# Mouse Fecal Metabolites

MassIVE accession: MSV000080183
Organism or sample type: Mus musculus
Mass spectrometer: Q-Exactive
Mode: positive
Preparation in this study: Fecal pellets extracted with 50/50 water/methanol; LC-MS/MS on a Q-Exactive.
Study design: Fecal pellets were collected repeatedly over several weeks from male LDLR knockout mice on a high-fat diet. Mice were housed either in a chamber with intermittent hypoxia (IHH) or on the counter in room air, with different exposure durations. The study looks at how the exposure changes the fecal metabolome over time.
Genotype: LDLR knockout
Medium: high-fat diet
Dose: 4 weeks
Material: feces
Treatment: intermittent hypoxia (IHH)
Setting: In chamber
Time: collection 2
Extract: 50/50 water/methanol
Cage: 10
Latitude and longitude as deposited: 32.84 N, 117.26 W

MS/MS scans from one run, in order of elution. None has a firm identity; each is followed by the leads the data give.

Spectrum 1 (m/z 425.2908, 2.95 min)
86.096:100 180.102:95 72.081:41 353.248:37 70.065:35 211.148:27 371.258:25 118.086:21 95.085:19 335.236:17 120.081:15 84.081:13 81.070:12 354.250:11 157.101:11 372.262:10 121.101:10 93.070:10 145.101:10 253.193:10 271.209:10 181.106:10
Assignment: Mass differences fit 3 H2O to 371.258. Low-mass fragments fit 157.101 C12H13+, 145.101 C11H13+, 121.101 C9H13+, 120.081 C8H10N+, 118.086 C5H12NO2+, 95.085 C7H11+, 93.070 C7H9+, 86.096 C5H12N+, 84.081 C5H10N+, 81.070 C6H9+, 72.081 C4H10N+, 70.065 C4H8N+. Often a marker: 86.096 (leucine or isoleucine immonium), 70.065 (proline immonium); isomers are possible.

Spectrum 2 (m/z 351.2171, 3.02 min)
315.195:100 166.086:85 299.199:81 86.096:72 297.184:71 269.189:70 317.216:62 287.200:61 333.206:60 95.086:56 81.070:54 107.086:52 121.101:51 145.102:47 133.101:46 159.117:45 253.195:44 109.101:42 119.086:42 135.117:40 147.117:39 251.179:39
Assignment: Mass differences fit H2O to 333.206, 2 H2O to 315.195, 3 H2O to 297.184, CH2O2 + H2O to 287.200. Low-mass fragments fit 159.117 C12H15+, 147.117 C11H15+, 145.102 C11H13+, 135.117 C10H15+, 133.101 C10H13+, 121.101 C9H13+, 119.086 C9H11+, 109.101 C8H13+, 107.086 C8H11+, 95.086 C7H11+, 86.096 C5H12N+, 81.070 C6H9+. Often a marker: 86.096 (leucine or isoleucine immonium); isomers are possible.

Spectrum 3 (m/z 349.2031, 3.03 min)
224.092:100 349.201:52[C20H29O5+ (precursor)] 331.190:51[C20H27O4+ (H2O lost)] 164.070:27 285.184:26[C19H25O2+ (CH2O2 + H2O lost)] 243.174:23[C17H23O+] 267.174:17[C19H23O+ (CH6O4 lost)] 166.086:17 225.095:16 332.192:15 121.065:15[C8H9O+] 161.096:14[C11H13O+] 269.190:13[C19H25O+ (CH4O4 lost)] 225.164:13[C17H21+] 315.194:12 109.101:12[C8H13+] 303.195:12[C19H27O3+ (CH2O2 lost)] 110.027:11 107.085:11[C8H11+] 147.117:11[C11H15+] 95.085:10[C7H11+] 297.184:10
Assignment: Best ion formula, uncertain: C20H29O5+. Confidence 0.80.

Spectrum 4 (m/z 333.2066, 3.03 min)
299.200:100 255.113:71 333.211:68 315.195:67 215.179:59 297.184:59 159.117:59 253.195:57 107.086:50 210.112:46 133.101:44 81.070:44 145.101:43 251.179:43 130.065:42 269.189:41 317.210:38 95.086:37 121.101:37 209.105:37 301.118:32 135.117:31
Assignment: Mass differences fit 2 H2O to 297.184. Low-mass fragments fit 159.117 C12H15+, 145.101 C11H13+, 135.117 C10H15+, 133.101 C10H13+, 130.065 C9H8N+, 121.101 C9H13+, 107.086 C8H11+, 95.086 C7H11+, 81.070 C6H9+. Often a marker: 130.065 (indole methylene); isomers are possible.

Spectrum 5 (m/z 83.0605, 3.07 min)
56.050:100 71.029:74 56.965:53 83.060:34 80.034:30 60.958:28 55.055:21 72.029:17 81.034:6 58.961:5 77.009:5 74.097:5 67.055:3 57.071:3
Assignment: The ion is C4H7N2+. This scan alone may not settle the call. Some main peaks are unassigned, so the spectrum may be mixed.

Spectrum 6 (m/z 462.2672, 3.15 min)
126.022:100[C2H8NO3S+] 337.252:57[C24H33O+] 462.268:53[C26H40NO4S+ (precursor)] 319.242:32[C24H31+] 209.133:30[C16H17+] 208.064:25[C7H14NO4S+] 227.143:25[C16H19O+] 199.148:20[C15H19+] 338.255:19 213.164:17[C16H21+] 159.117:16[C12H15+] 227.179:14[C17H23+] 107.086:14[C8H11+] 185.133:12[C14H17+] 157.101:11[C12H13+] 145.101:11[C11H13+] 81.070:10[C6H9+] 95.086:10[C7H11+] 105.070:10[C8H9+] 320.245:9 119.086:9[C9H11+] 133.101:9[C10H13+]
Assignment: Best ion formula, uncertain: C26H40NO4S+. Confidence 0.64.

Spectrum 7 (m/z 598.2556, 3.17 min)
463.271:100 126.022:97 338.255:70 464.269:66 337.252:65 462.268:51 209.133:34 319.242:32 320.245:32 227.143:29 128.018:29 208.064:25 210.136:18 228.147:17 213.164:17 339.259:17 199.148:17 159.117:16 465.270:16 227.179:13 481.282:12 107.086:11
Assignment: Low-mass fragments fit 159.117 C12H15+, 107.086 C8H11+.

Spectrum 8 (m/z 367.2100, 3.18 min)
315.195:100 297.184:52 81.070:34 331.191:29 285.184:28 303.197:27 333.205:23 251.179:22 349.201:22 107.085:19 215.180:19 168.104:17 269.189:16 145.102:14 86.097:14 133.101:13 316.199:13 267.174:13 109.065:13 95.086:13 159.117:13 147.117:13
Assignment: Mass differences fit H2O to 349.201, 2 H2O to 331.191. Low-mass fragments fit 159.117 C12H15+, 147.117 C11H15+, 145.102 C11H13+, 133.101 C10H13+, 107.085 C8H11+, 95.086 C7H11+, 86.097 C5H12N+, 81.070 C6H9+.

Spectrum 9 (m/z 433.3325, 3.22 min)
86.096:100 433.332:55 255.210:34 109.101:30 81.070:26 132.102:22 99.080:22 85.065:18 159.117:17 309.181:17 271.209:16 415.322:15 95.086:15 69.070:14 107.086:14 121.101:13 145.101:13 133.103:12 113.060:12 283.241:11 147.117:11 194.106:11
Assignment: Mass differences fit H2O to 415.322. Low-mass fragments fit 159.117 C12H15+, 147.117 C11H15+, 145.101 C11H13+, 121.101 C9H13+, 109.101 C8H13+, 107.086 C8H11+, 95.086 C7H11+, 86.096 C5H12N+, 81.070 C6H9+, 69.070 C5H9+. Often a marker: 86.096 (leucine or isoleucine immonium); isomers are possible.

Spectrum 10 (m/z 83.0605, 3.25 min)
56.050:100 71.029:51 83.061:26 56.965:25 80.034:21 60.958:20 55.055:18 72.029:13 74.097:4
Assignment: The ion is C4H7N2+. This scan alone may not settle the call.

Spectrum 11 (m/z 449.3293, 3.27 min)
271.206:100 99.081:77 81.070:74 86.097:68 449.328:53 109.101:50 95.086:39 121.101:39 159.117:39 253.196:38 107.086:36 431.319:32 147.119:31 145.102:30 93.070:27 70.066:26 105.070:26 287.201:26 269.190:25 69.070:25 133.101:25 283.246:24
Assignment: Formula candidates: C26H46N2O2P+ (96% of fragment height). Mass differences fit H2O to 431.319. Low-mass fragments fit 159.117 C12H15+, 145.102 C11H13+, 133.101 C10H13+, 121.101 C9H13+, 109.101 C8H13+, 107.086 C8H11+, 105.070 C8H9+, 95.086 C7H11+, 93.070 C7H9+, 86.097 C5H12N+, 81.070 C6H9+, 70.066 C4H8N+, 69.070 C5H9+. Often a marker: 86.097 (leucine or isoleucine immonium), 70.066 (proline immonium); isomers are possible.

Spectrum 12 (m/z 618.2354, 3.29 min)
148.004:100 395.256:29 520.271:26[C26H43NNaO6S+ (H2O4S lost)] 502.260:19 484.249:17 396.260:9 521.273:8 503.262:6 86.097:6[C5H12N+] 485.253:6 359.234:5 538.281:5[C26H45NNaO7S+ (SO3 lost)] 70.065:5[C4H8N+] 337.252:4
Assignment: Tentatively 3-Sulfocholyltaurine, CC(CCC(=O)NCCS(=O)(=O)O)C1CCC2C3C(O)CC4CC(OS(=O)(=O)O)CCC4(C)C3CC(O)C12C or a related isomer (C26H45NO10S2, [M+Na]+). Class: Steroids and steroid derivatives. Confidence 0.52.
Possible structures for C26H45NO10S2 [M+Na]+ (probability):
  3-Sulfocholyltaurine, CC(CCC(=O)NCCS(=O)(=O)O)C1CCC2C3C(O)CC4CC(OS(=O)(=O)O)CCC4(C)C3CC(O)C12C, p=0.14
  CC(CCC(=O)NCCS(=O)(=O)O)C1CCC2C3C(OS(=O)(=O)O)CC4CC(O)CCC4(C)C3CC(O)C12C, p=0.09
  CC(CCC(=O)NCCS(=O)(=O)O)C1CCC2C3C(OS(=O)(=O)O)C(O)C4CC(O)CCC4(C)C3CCC12C, p=0.07
  none of these, p=0.70

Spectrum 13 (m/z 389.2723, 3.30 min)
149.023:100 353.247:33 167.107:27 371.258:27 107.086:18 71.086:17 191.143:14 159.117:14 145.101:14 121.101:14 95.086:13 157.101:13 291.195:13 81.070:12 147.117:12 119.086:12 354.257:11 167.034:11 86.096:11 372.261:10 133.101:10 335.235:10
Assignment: Low-mass fragments fit 159.117 C12H15+, 157.101 C12H13+, 147.117 C11H15+, 145.101 C11H13+, 133.101 C10H13+, 121.101 C9H13+, 119.086 C9H11+, 107.086 C8H11+, 95.086 C7H11+, 86.096 C5H12N+, 81.070 C6H9+, 71.086 C5H11+.

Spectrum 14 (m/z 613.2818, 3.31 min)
462.267:100[C22H40NO9+] 337.252:53 126.022:43[C2H8NO3S+] 463.271:35 480.278:32 319.241:24 498.289:20[C23H48NO6S2+] 227.143:17[C16H19O+] 209.133:17 208.064:16[C7H14NO4S+] 338.255:14 481.282:11 199.148:9[C15H19+] 213.164:8[C16H21+] 227.178:7[C17H23+] 464.269:7[C22H42NO7S+] 516.299:7[C26H46NO7S+ (H3NO3S lost)] 159.117:7[C12H15+] 320.245:7 499.292:6 241.195:5[C18H25+] 211.149:4[C16H19+]
Assignment: Tentatively 3-Sulfocholyltaurine, CC(CCC(=O)NCCS(=O)(=O)O)C1CCC2C3C(O)CC4CC(OS(=O)(=O)O)CCC4(C)C3CC(O)C12C or a related isomer (C26H45NO10S2, [M+NH4]+). Class: Steroids and steroid derivatives. Confidence 0.52.
Possible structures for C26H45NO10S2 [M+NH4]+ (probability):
  3-Sulfocholyltaurine, CC(CCC(=O)NCCS(=O)(=O)O)C1CCC2C3C(O)CC4CC(OS(=O)(=O)O)CCC4(C)C3CC(O)C12C, p=0.28
  CC(CCC(=O)NCCS(=O)(=O)O)C1CCC2C3C(OS(=O)(=O)O)CC4CC(O)CCC4(C)C3CC(O)C12C, p=0.14
  CC(CCC(=O)NCCS(=O)(=O)O)C1CCC2C3C(O)CC4CC(O)CCC4(C)C3CC(OS(=O)(=O)O)C12C (in silico), p=0.03
  none of these, p=0.55

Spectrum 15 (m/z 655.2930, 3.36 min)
462.268:100 337.252:55 126.022:36[C2H8NO3S+] 463.272:28 86.096:27[C5H12N+] 480.278:26 319.242:19 70.065:17[C4H8N+] 120.081:16[C8H10N+] 209.136:16[C13H21S+] 227.143:15[C16H19O+] 208.064:11[C7H14NO4S+] 338.257:10 213.166:10[C13H25S+] 136.078:10 72.082:9[C4H10N+] 481.291:8 159.119:8 498.293:7 320.249:6 227.182:5[C14H27S+] 199.150:5
Assignment: Ion C28H51N2O11S2+, likely [M+NH4]+ of C28H47NO11S2; structure open. Confidence 0.75.
